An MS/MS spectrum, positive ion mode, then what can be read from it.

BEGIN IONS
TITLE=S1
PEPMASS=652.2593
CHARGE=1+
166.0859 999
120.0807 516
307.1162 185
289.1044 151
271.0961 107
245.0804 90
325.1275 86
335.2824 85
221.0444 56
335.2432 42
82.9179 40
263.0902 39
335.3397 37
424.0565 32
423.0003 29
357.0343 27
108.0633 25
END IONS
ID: Ion C31H42NO14+, likely [M+H]+ of C31H41NO14; structure open. Retention 152 s.
Fragment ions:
  m/z 120.0807 C8H10N+
  m/z 166.0859 C9H12NO2+
  m/z 221.0444 C11H9O5+
  m/z 245.0804 C14H13O4+
  m/z 271.0961 C16H15O4+
  m/z 325.1275 C16H21O7+
  m/z 335.2432 C17H35O6+

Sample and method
Species: Senna alexandrina
Mass spectrometer: Orbitrap Fusion
Setting: botanical garden, adult live plants
Material: flower
Data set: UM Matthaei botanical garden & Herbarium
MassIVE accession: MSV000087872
